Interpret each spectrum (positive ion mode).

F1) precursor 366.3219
peak 81.070 28 [C6H9+]
peak 85.101 30 [C6H13+]
peak 89.060 49
peak 91.054 32 [C7H7+]
peak 93.070 29 [C7H9+]
peak 95.086 34 [C7H11+]
peak 103.075 37 [C5H11O2+]
peak 105.070 30 [C8H9+]
peak 107.086 34 [C8H11+]
peak 117.091 70 [C6H13O2+]
peak 119.086 45 [C9H11+]
peak 131.085 28 [C10H11+]
peak 133.101 34
peak 134.096 25
peak 145.101 50
peak 159.117 37 [C12H15+]
peak 162.128 54 [C11H16N+]
peak 171.174 83 [C11H23O+ loss of C8H21NO4]
peak 201.164 58 [C15H21+ loss of C4H23NO5]
peak 229.217 100
peak 349.297 67
peak 366.323 40 [C19H44NO5+ precursor]
Composition C19H44NO5+; not identified further. A better scan would help confirm this. Eluted at 10.6 min.

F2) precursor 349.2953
peak 81.070 56 [C6H9+]
peak 83.049 40 [C5H7O+]
peak 85.065 74 [C5H9O+]
peak 85.101 100 [C6H13+]
peak 89.060 80
peak 93.070 58 [C7H9+]
peak 95.049 43 [C6H7O+]
peak 95.086 66 [C7H11+]
peak 99.044 48 [C5H7O2+]
peak 105.070 39 [C8H9+]
peak 107.086 74 [C8H11+]
peak 109.065 71 [C7H9O+]
peak 109.101 67 [C8H13+]
peak 119.086 60 [C9H11+]
peak 121.101 66
peak 123.081 64
peak 133.101 62
peak 135.081 55
peak 137.096 41 [C9H13O+]
peak 145.101 42
peak 151.111 46 [C10H15O+ loss of C9H26O4]
peak 159.117 42 [C12H15+ loss of C7H26O5]
Best ion formula, uncertain: C19H41O5+. Eluted at 10.6 min.

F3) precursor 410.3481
peak 85.065 23 [C5H9O+]
peak 85.101 27 [C6H13+]
peak 89.060 100
peak 95.086 11 [C7H11+]
peak 107.086 11 [C8H11+]
peak 109.065 11 [C7H9O+]
peak 111.081 15 [C7H11O+]
peak 121.101 11
peak 125.096 23 [C8H13O+]
peak 133.086 54
peak 135.080 19
peak 151.112 17 [C10H15O+]
peak 165.127 18 [C11H17O+]
peak 169.122 33 [C10H17O2+]
peak 177.113 12
peak 187.112 17
peak 239.149 26 [C10H23O6+ loss of C11H25N]
peak 251.164 10
peak 297.185 14
peak 315.196 45
peak 333.206 19
peak 393.322 27 [C21H45O6+ loss of NH3]
Likely formula C21H44O6 ([M+NH4]+, ion C21H48NO6+). Eluted at 10.7 min.
Candidates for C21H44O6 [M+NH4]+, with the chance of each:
- 2-[2-[2-[2-(2-undecoxyethoxy)ethoxy]ethoxy]ethoxy]ethanol, CCCCCCCCCCCOCCOCCOCCOCCOCCO: 38%
- 3-[2-[2-(2-dodecoxyethoxy)ethoxy]ethoxy]propane-1,2-diol, CCCCCCCCCCCCOCCOCCOCCOCC(O)CO: 4%
- CCCCCCCCC(C)COCCOCCOCCOCCOCCO: 4%
- not listed: 54%

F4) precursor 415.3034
peak 81.070 4 [C6H9+]
peak 89.060 9
peak 93.070 5 [C7H9+]
peak 95.086 5 [C7H11+]
peak 107.086 5 [C8H11+]
peak 109.065 5 [C7H9O+]
peak 109.101 4 [C8H13+]
peak 119.086 6 [C9H11+]
peak 121.065 12 [C8H9O+]
peak 121.101 4
peak 122.068 4
peak 123.081 3
peak 125.096 3 [C8H13O+]
peak 135.080 5
peak 145.101 4
peak 149.096 4
peak 165.091 8 [C10H13O2+]
peak 166.095 4
peak 187.112 4
peak 271.154 8
peak 272.158 13
peak 415.302 100 [C21H44NaO6+ precursor]
Likely formula C21H44O6 ([M+Na]+, ion C21H44NaO6+). This ion alone may not settle the call. Eluted at 10.7 min.

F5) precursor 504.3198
peak 85.065 4 [C5H9O+]
peak 85.101 20 [C6H13+]
peak 89.060 100 [C4H9O2+]
peak 93.070 5 [C7H9+]
peak 95.086 6 [C7H11+]
peak 97.101 4 [C7H13+]
peak 107.085 6 [C8H11+]
peak 109.065 5 [C7H9O+]
peak 121.101 4
peak 123.081 6
peak 125.096 4 [C8H13O+]
peak 133.086 62
peak 135.081 5
peak 149.096 5
peak 151.097 5 [C6H15O4+]
peak 151.111 4 [C10H15O+]
peak 165.091 4 [C10H13O2+]
peak 177.112 12 [C8H17O4+]
peak 239.149 26 [C10H23O6+]
peak 257.248 10 [C16H33O2+]
peak 407.337 100 [C22H47O6+ loss of H3NO3S]
peak 504.313 5
[M+NH4]+ of C22H46O9S; probably C12-alkyl-5-ethoxy-sulfate, CCCCCCCCCCCCOCCOCCOCCOCCOCCOS(=O)(=O)O or a near isomer. Eluted at 10.8 min.
Candidates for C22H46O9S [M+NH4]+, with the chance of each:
- C12-alkyl-5-ethoxy-sulfate, CCCCCCCCCCCCOCCOCCOCCOCCOCCOS(=O)(=O)O: 72%
- not listed: 28%

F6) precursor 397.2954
peak 81.070 30 [C6H9+]
peak 85.065 29 [C5H9O+]
peak 89.060 49
peak 93.070 44 [C7H9+]
peak 95.086 39 [C7H11+]
peak 105.070 28 [C8H9+]
peak 107.086 38 [C8H11+]
peak 109.065 34 [C7H9O+]
peak 109.101 38 [C8H13+]
peak 119.085 30 [C9H11+]
peak 121.065 93 [C8H9O+]
peak 121.101 31
peak 123.081 42
peak 125.096 28 [C8H13O+]
peak 133.101 45
peak 135.080 31
peak 149.096 28
peak 165.091 61 [C10H13O2+]
peak 186.149 47
peak 187.153 37
peak 271.153 34
peak 397.293 100 [C23H41O5+ precursor]
[M+H]+ of C23H40O5; a weak lead is nonoxynol 4, CCCCCCCCCc1ccc(OCCOCCOCCOCCO)cc1 or something close to it. Eluted at 10.8 min.
Candidates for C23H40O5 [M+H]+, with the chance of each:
- nonoxynol 4, CCCCCCCCCc1ccc(OCCOCCOCCOCCO)cc1: 42%
- not listed: 58%

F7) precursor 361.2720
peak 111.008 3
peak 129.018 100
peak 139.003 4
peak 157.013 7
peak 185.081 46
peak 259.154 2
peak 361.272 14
Composition C21H38NaO3+; not identified further. This ion alone may not settle the call. Much of the strong signal is not assigned to this ion. Eluted at 10.8 min.

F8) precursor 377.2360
peak 77.006 5 [C2H5OS+]
peak 85.065 5 [C5H9O+]
peak 85.101 15 [C6H13+]
peak 87.044 12 [C4H7O2+]
peak 89.060 7
peak 95.086 3
peak 97.101 2
peak 105.001 55 [C3H5O2S+]
peak 107.086 3
peak 109.065 2
peak 109.102 3
peak 111.117 3
peak 119.016 100 [C4H7O2S+]
peak 119.085 2
peak 121.101 2
peak 123.011 3
peak 123.081 4
peak 133.086 3
peak 137.027 6 [C4H9O3S+]
peak 191.037 11 [C7H11O4S+ loss of C12H26O]
peak 195.123 3
peak 377.231 4
Likely formula C19H36O5S ([M+H]+, ion C19H37O5S+). Class: Carboxylic acids and derivatives. Eluted at 10.8 min.

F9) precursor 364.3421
peak 85.101 15 [C6H13+]
peak 86.105 4
peak 87.044 3
peak 89.060 100
peak 90.063 19
peak 95.049 4 [C6H7O+]
peak 97.101 3
peak 103.039 3
peak 107.070 7 [C4H11O3+]
peak 133.086 32
peak 134.089 10
peak 151.097 19 [C6H15O4+]
peak 153.070 3
peak 154.073 3
peak 177.112 5
peak 178.115 3
peak 195.123 12
peak 196.126 7
peak 234.040 3
peak 251.047 49
peak 252.050 65
peak 319.286 7 [C18H39O4+ loss of C2H7N]
Likely formula C20H42O4 ([M+NH4]+, ion C20H46NO4+). Class: Organooxygen compounds. Eluted at 10.9 min.
Candidates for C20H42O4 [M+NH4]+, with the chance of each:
- 2-[2-(2-tetradecoxyethoxy)ethoxy]ethanol, CCCCCCCCCCCCCCOCCOCCOCCO: 52%
- not listed: 48%

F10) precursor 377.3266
peak 81.070 4
peak 83.086 3
peak 85.101 28 [C6H13+]
peak 89.060 100
peak 93.070 2
peak 95.086 6 [C7H11+]
peak 107.070 6 [C4H11O3+]
peak 107.086 3
peak 109.065 4
peak 109.101 5 [C8H13+]
peak 111.080 3
peak 119.086 4
peak 121.102 3
peak 123.081 8
peak 123.117 5 [C9H15+]
peak 133.086 46
peak 135.081 2
peak 137.133 3
peak 151.096 8 [C6H15O4+]
peak 177.112 6
peak 181.124 2
peak 195.123 45 [C8H19O5+ loss of C13H26]
[M+H]+ of C21H44O5; a weak lead is 2-[2-[2-(2-tridecoxyethoxy)ethoxy]ethoxy]ethanol, CCCCCCCCCCCCCOCCOCCOCCOCCO or something close to it. Class: Organooxygen compounds. Eluted at 11.0 min.
Candidates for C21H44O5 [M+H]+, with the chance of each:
- 2-[2-[2-(2-tridecoxyethoxy)ethoxy]ethoxy]ethanol, CCCCCCCCCCCCCOCCOCCOCCOCCO: 61%
- not listed: 39%

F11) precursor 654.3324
peak 83.049 13 [C5H7O+]
peak 85.065 17 [C5H9O+]
peak 93.070 15 [C7H9+]
peak 95.086 12 [C7H11+]
peak 109.065 17 [C7H9O+]
peak 111.081 20 [C7H11O+]
peak 119.086 12 [C9H11+]
peak 121.101 13
peak 123.081 12
peak 125.096 20 [C8H13O+]
peak 127.076 12 [C7H11O2+]
peak 133.101 14
peak 135.080 14
peak 147.117 17 [C11H15+]
peak 149.096 14
peak 165.091 13 [C10H13O2+]
peak 337.024 31 [C11H15O8P2+]
peak 393.086 17 [C15H23O8P2+]
peak 469.118 14 [C21H27O8P2+ loss of C12H27N]
peak 525.180 42 [C25H35O8P2+ loss of C8H19N]
peak 581.243 100 [C29H43O8P2+ loss of C4H11N]
peak 637.305 97 [C33H51O8P2+ loss of NH3]
[M+NH4]+ of C33H50O8P2; best candidate, uncertain: CC(C)(C)c1ccc(OP2(=O)OCC3(CO2)COP(=O)(Oc2ccc(C(C)(C)C)cc2C(C)(C)C)OC3)c(C(C)(C)C)c1. A better scan would help confirm this. Eluted at 11.1 min.
Candidates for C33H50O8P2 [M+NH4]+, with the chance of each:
- CC(C)(C)c1ccc(OP2(=O)OCC3(CO2)COP(=O)(Oc2ccc(C(C)(C)C)cc2C(C)(C)C)OC3)c(C(C)(C)C)c1: 60%
- not listed: 40%

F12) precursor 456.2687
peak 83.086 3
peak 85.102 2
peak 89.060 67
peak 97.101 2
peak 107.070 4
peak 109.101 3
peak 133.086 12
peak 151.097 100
Fragments with one fitting formula: 151.097 C6H15O4+, 89.060 C4H9O2+. Formula: undetermined. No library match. Eluted at 11.2 min.

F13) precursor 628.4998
peak 81.070 4
peak 85.065 4 [C5H9O+]
peak 85.101 3
peak 87.044 5 [C4H7O2+]
peak 89.060 100 [C4H9O2+]
peak 95.049 5 [C6H7O+]
peak 99.044 3
peak 107.086 6 [C8H11+]
peak 109.065 7 [C7H9O+]
peak 111.081 7 [C7H11O+]
peak 123.080 5
peak 125.096 6 [C8H13O+]
peak 133.086 66
peak 135.081 5
peak 145.101 3
peak 147.082 3
peak 151.112 5 [C10H15O+]
peak 153.091 5 [C9H13O2+]
peak 167.107 5 [C10H15O2+]
peak 177.112 14 [C8H17O4+]
peak 283.175 4
peak 415.254 21 [C18H39O10+]
[M+NH4]+ of C32H66O10; a weak lead is CCCCCCCCCCCCCCOCCOCCOCCOCCOCCOCCOCCOCCOCCO or something close to it. Eluted at 11.2 min.
Candidates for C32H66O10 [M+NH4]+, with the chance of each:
- CCCCCCCCCCCCCCOCCOCCOCCOCCOCCOCCOCCOCCOCCO: 62%
- not listed: 38%

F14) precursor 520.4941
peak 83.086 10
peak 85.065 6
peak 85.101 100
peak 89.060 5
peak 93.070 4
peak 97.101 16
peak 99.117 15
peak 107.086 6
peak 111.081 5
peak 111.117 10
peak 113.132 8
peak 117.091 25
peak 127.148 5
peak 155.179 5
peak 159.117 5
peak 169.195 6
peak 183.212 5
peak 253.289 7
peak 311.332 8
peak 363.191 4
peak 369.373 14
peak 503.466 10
Fragments with one fitting formula: 169.195 C12H25+, 117.091 C6H13O2+, 113.132 C8H17+, 111.117 C8H15+, 111.081 C7H11O+, 107.086 C8H11+, 99.117 C7H15+, 97.101 C7H13+, 85.101 C6H13+, 85.065 C5H9O+, 83.086 C6H11+. Formula: undetermined. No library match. Eluted at 11.3 min.

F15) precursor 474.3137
peak 250.063 34 [C12H13NO3P+]
peak 306.125 54 [C16H21NO3P+ loss of C12H24]
peak 362.188 100 [C20H29NO3P+ loss of C8H16]
peak 418.251 33 [C24H37NO3P+ loss of C4H8]
peak 474.313 7 [C28H45NO3P+ precursor]
Best ion formula, uncertain: C28H45NO3P+. Eluted at 11.3 min.
Candidates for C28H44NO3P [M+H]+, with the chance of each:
- CC(C)(C)c1ccc(OP(N)(=O)Oc2ccc(C(C)(C)C)cc2C(C)(C)C)c(C(C)(C)C)c1 (in silico): 18%
- not listed: 82%

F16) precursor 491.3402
peak 250.063 15 [C12H13NO3P+]
peak 306.125 43 [C16H21NO3P+ loss of C12H27N]
peak 362.188 100 [C20H29NO3P+ loss of C8H19N]
peak 418.251 50 [C24H37NO3P+ loss of C4H11N]
peak 474.313 37 [C28H45NO3P+ loss of NH3]
Best ion formula, uncertain: C28H48N2O3P+. This ion alone may not settle the call. Eluted at 11.3 min.

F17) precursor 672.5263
peak 83.086 4 [C6H11+]
peak 85.101 15 [C6H13+]
peak 87.044 7 [C4H7O2+]
peak 89.060 100 [C4H9O2+]
peak 97.101 4 [C7H13+]
peak 107.071 2
peak 111.117 3
peak 117.091 7 [C6H13O2+]
peak 131.070 2
peak 133.086 52
peak 177.112 18 [C8H17O4+]
peak 221.138 3
peak 241.252 2
peak 285.279 6 [C18H37O2+]
peak 329.305 4
peak 459.280 3
peak 655.499 5 [C34H71O11+ loss of NH3]
peak 672.527 2 [C34H74NO11+ precursor]
Likely formula C34H70O11 ([M+NH4]+, ion C34H74NO11+). Class: Organooxygen compounds. Eluted at 11.3 min.
Candidates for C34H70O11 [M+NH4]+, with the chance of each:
- CCCCCCCCCCCCCCOCCOCCOCCOCCOCCOCCOCCOCCOCCOCCO: 28%
- CCCCCCCCCCCCC(C)OCCOCCOCCOCCOCCOCCOCCOCCOCCOCCO (in silico): 5%
- not listed: 67%

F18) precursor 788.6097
peak 97.101 4 [C7H13+]
peak 99.044 3
peak 101.096 12 [C6H13O+]
peak 105.070 3
peak 107.086 3
peak 109.065 6 [C7H9O+]
peak 111.081 7 [C7H11O+]
peak 115.075 4
peak 115.112 62 [C7H15O+]
peak 117.091 38 [C6H13O2+]
peak 121.101 3
peak 145.102 3
peak 149.096 3
peak 151.112 5 [C10H15O+]
peak 157.123 4
peak 165.091 4
peak 173.154 100 [C10H21O2+]
peak 175.134 5 [C9H19O3+]
peak 207.139 3
peak 231.195 8 [C13H27O3+]
peak 233.176 3
peak 709.805 3
Likely formula C40H82O13 ([M+NH4]+, ion C40H86NO13+). Eluted at 11.3 min.
Candidates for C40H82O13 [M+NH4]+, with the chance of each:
- CCCCOCC(C)OCC(C)OCC(C)OCC(C)OCC(C)OCC(C)OCC(C)OCC(C)OCC(C)OCC(C)OCC(C)OCC(C)O: 49%
- CCCCOC(C)COC(C)COC(C)COC(C)COC(C)COC(C)COC(C)COC(C)COC(C)COC(C)COC(C)COC(C)CO: 15%
- not listed: 36%

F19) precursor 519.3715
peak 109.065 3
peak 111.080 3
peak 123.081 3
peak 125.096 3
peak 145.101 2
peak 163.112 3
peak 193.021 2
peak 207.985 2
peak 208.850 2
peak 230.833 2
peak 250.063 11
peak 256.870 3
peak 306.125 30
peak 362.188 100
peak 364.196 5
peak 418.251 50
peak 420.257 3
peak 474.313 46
Losses from the precursor: C2H7N to 474.313. Candidate ion formulas, none certain: C30H52N2O3P+ (79% of fragment height). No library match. Eluted at 11.3 min.

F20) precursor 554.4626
peak 81.070 10 [C6H9+]
peak 85.065 11 [C5H9O+]
peak 85.101 51 [C6H13+]
peak 87.044 11 [C4H7O2+]
peak 89.060 100
peak 93.070 15 [C7H9+]
peak 95.086 10 [C7H11+]
peak 97.101 14 [C7H13+]
peak 101.096 12 [C6H13O+]
peak 111.080 17 [C7H11O+]
peak 111.117 12 [C8H15+]
peak 113.132 20 [C8H17+]
peak 117.091 79 [C6H13O2+]
peak 125.096 11 [C8H13O+]
peak 133.086 27
peak 149.097 10
peak 151.112 12 [C10H15O+]
peak 171.174 24 [C11H23O+]
peak 175.133 15 [C9H19O3+]
peak 177.112 18
peak 229.217 44 [C14H29O2+]
peak 257.248 14 [C16H33O2+]
[M+NH4]+ of C29H60O8; a weak lead is CCCCCCCCCCCCCCCOCCOCCOCCOCCOCCOCCOCCO or something close to it. A better scan would help confirm this. Eluted at 11.4 min.

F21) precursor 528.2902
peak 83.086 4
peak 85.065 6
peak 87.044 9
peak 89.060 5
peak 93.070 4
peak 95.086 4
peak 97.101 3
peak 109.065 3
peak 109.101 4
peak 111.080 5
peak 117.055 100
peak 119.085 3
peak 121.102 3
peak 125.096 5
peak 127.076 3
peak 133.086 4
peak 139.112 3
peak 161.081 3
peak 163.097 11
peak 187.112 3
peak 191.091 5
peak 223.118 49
Fragments with one fitting formula: 163.097 C7H15O4+, 117.055 C5H9O3+, 111.080 C7H11O+, 89.060 C4H9O2+, 87.044 C4H7O2+, 85.065 C5H9O+. Formula: undetermined. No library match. Eluted at 11.4 min.

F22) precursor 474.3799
peak 81.070 3
peak 93.070 6 [C7H9+]
peak 95.049 4
peak 95.086 8 [C7H11+]
peak 97.065 4 [C6H9O+]
peak 99.044 4 [C5H7O2+]
peak 105.070 3
peak 107.071 2
peak 109.101 3
peak 119.086 4 [C9H11+]
peak 123.081 16
peak 125.059 2
peak 137.096 4 [C9H13O+]
peak 141.092 3
peak 147.081 17 [C10H11O+]
peak 151.076 2
peak 165.091 56 [C10H13O2+]
peak 183.102 100 [C10H15O3+]
Best ion formula, uncertain: C26H52NO6+. This ion alone may not settle the call. Eluted at 11.4 min.

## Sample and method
Source given for the study: environmental samples
Mass spectrometer: Q Exactive
Preparation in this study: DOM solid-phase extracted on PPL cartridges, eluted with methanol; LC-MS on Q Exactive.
Setting: water depth 12 m
Extract: PPL solid-phase extraction, methanol
Material: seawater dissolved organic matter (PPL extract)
Title: DOM - Patagonia Fjord
Tags: DOM, non-targted metabolomics, Sea water, Patagonia
